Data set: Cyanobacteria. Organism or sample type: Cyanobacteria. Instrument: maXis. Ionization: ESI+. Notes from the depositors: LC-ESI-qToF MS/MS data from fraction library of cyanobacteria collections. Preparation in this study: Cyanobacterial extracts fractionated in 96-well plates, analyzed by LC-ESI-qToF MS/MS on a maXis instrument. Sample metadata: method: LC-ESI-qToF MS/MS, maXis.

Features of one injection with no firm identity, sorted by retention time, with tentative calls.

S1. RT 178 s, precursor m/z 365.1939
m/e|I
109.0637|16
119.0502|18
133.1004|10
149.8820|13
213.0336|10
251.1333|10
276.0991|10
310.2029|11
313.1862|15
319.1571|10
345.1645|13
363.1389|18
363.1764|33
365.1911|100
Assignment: Best ion formula, uncertain: C18H30NaO6+. This scan alone may not settle the call.

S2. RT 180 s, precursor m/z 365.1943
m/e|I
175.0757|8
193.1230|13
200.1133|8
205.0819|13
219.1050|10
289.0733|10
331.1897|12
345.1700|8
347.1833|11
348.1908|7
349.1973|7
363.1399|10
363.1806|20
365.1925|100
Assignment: Best ion formula, uncertain: C18H30NaO6+. This scan alone may not settle the call.

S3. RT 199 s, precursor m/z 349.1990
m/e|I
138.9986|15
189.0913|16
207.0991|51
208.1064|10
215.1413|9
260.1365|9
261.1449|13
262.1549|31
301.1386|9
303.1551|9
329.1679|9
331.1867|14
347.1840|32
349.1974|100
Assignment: C18H30NaO5+; most likely C18H30O5 as [M+Na]+. No structure assigned. This scan alone may not settle the call.
Fragment ions: 138.9986 = C4H4NaO4+; 189.0913 = C12H13O2+; 261.1449 = C14H22NaO3+; 303.1551 = C16H24NaO4+; 331.1867 = C18H28NaO4+; 349.1974 = precursor

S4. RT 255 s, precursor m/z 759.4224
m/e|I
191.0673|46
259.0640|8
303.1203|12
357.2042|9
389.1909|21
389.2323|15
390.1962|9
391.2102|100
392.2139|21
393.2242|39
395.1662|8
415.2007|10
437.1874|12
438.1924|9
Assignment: Likely Nonactin, CC1CC2CCC(O2)C(C)C(=O)OC(C)CC2CCC(O2)C(C)C(=O)OC(C)CC2CCC(O2)C(C)C(=O)OC(C)CC2CCC(O2)C(C)C(=O)O1 (C40H64O12, [M+Na]+).
Candidates for C40H64O12 [M+Na]+, with the chance of each: 80% Nonactin, CC1CC2CCC(O2)C(C)C(=O)OC(C)CC2CCC(O2)C(C)C(=O)OC(C)CC2CCC(O2)C(C)C(=O)OC(C)CC2CCC(O2)C(C)C(=O)O1; 20% something else
Fragment ions: 191.0673 = C9H12NaO3+; 259.0640 = C7H15O10+

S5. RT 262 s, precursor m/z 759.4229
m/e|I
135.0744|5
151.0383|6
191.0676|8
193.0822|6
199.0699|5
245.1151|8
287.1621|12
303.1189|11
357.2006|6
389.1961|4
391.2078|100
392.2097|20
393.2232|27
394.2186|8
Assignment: Best ion formula, uncertain: C40H64NaO12+. This scan alone may not settle the call.
Fragment ions: 191.0676 = C9H12NaO3+; 193.0822 = C9H14NaO3+; 357.2006 = C20H30NaO4+

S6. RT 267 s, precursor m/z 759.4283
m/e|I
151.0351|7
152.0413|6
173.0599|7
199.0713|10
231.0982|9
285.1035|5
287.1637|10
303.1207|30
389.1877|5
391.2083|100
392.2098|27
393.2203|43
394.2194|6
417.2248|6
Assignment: Best ion formula, uncertain: C40H64NaO12+.
Fragment ions: 151.0351 = C6H8NaO3+; 173.0599 = C11H9O2+; 199.0713 = C11H12NaO2+; 231.0982 = C12H16NaO3+

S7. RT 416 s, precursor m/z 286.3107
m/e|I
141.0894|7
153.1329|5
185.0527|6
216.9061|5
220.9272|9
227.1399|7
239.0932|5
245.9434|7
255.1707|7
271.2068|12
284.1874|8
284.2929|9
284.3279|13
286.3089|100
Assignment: Best ion formula, uncertain: C18H40NO+. This scan alone may not settle the call.

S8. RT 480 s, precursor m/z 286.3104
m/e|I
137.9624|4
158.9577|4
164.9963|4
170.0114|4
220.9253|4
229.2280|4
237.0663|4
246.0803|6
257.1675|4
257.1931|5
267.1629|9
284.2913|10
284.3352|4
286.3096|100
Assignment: Best ion formula, uncertain: C18H40NO+. This scan alone may not settle the call.
